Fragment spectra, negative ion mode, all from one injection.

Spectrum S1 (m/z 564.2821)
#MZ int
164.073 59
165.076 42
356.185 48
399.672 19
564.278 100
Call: Ion formula probably C32H39N2O7-. What was isolated is the M+1 isotope of that ion. RT = 5.1 min Energy setting: 30.

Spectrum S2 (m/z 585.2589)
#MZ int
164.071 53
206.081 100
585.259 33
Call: Ion formula probably C32H38N2NaO7-. Another ion of the same compound would help confirm this. RT = 5.1 min Energy setting: 30.

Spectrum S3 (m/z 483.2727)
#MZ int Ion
152.997 11
255.233 100 C16H31O2-
Call: Tentatively the lipid LPG 16:0 (C22H45O9P, [M-H]-). RT = 8.4 min Energy setting: 30.

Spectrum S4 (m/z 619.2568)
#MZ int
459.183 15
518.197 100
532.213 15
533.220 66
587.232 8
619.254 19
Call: Formula candidates: C36H35N4O6- (94% of fragment height). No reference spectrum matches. RT = 8.0 min Energy setting: 30.

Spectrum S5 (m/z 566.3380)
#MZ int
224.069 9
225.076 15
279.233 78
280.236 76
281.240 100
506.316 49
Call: Likely the lipid LPC 18:2 (C26H50NO7P, [M+HCOO]-). What was isolated is the M+2 isotope of that ion. RT = 7.1 min Energy setting: 30.

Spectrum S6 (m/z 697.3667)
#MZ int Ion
389.253 4 C20H37O7-
551.308 13 C26H47O12- (loss of C6H10O4)
697.367 100 C32H57O16- precursor
Call: Ion formula probably C32H57O16-. This scan alone may not settle the call. RT = 5.2 min Energy setting: 30.

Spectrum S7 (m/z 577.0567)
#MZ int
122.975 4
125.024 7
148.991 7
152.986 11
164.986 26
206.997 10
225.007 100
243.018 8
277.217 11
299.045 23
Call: Formula candidates: C16H22N2O19P- (92% of fragment height). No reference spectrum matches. The spectrum may be mixed. RT = 6.8 min Energy setting: 30.

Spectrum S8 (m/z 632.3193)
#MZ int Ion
112.985 100 C2H2NaO4-
295.690 9
Call: Composition C28H52NNaO11P-; not identified further. Another ion of the same compound would help confirm this. RT = 7.0 min Energy setting: 30.

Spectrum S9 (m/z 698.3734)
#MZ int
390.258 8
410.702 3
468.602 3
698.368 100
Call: Ion formula probably C32H57O16-. What was isolated is the M+1 isotope of that ion. RT = 5.3 min Energy setting: 30.

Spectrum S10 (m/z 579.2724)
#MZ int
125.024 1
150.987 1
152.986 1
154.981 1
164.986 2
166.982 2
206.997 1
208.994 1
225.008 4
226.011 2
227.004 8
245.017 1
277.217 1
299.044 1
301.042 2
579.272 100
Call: Formula candidates: C24H43N4O10S- (100% of fragment height). If right, neutral C24H44N4O10S, [M-H]-. If C24H43N4O10S-: peaks explained: 301.042 C9H9N4O8-, 277.217 C18H29O2-, 227.004 C5H7O10-, 226.011 C7H4N3O6-, 225.008 C6H9O7S-, 208.994 C5H5O9-, 166.982 C3H3O8-, 164.986 C4H5O5S-, 152.986 C3H5O5S-, 125.024 C6H5O3-. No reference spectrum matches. RT = 6.8 min Energy setting: 30.

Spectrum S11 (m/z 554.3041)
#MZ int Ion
224.069 11
225.010 4 C7H11ClO4P-
279.233 100 C18H31O2-
504.311 11
Call: Tentatively the lipid LPC 18:2 (C26H50NO7P, [M+Cl]-). RT = 7.0 min Energy setting: 30.

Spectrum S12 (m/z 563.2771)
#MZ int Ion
147.044 32 C9H7O2-
161.024 13 C9H5O3-
164.072 93 C9H10NO2-
206.083 35
354.208 28 C22H28NO3-
356.189 37 C24H24N2O-•
563.277 100 C32H39N2O7- precursor
Call: Ion formula probably C32H39N2O7-. RT = 5.1 min Energy setting: 30.

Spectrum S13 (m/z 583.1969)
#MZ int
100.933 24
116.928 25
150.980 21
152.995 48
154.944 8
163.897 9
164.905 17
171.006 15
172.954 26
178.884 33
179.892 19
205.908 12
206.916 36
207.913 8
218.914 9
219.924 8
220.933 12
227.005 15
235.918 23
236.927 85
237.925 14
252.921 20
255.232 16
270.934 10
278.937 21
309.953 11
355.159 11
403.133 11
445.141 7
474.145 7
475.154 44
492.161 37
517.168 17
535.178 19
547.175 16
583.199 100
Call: Neutral losses: 2 H2O to 547.175, C6H12O6 to 403.133. Formula: undetermined. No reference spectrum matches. RT = 7.7 min Energy setting: 30.

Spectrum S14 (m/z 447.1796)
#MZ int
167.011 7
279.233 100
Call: Formula candidates: C20H32O9P- (100% of fragment height). If right, neutral C20H33O9P, [M-H]-. If C20H32O9P-: peaks explained: 279.233 C18H31O2-, 167.011 C4H8O5P-. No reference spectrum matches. The spectrum may be mixed. RT = 8.1 min Energy setting: 30.

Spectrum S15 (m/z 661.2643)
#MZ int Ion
100.933 82
152.996 45
171.007 61 C8H2F3O-
593.263 100 C29H36F7N2O3- (loss of C2N2O)
Call: Ion formula probably C31H36F7N4O4-. RT = 5.4 min Energy setting: 30.
Candidates for C30H35F7N4O2 [M+HCOO]-, with the chance of each: 0.41 Casopitant, CC(=O)N1CCN(C2CCN(C(=O)N(C)C(C)c3cc(C(F)(F)F)cc(C(F)(F)F)c3)C(c3ccc(F)cc3C)C2)CC1 | 0.59 not listed

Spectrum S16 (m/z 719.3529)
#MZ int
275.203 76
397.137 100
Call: Ion formula probably C34H55O16-. RT = 5.9 min Energy setting: 30.

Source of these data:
Species: Ipomoea batatas
Instrument: Shimadzu LCMS-9030
Method: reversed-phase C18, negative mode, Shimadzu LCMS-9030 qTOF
Material: leaves
Strain: Blesbok
Extract: 80% methanol
Sample: number: 1
Title: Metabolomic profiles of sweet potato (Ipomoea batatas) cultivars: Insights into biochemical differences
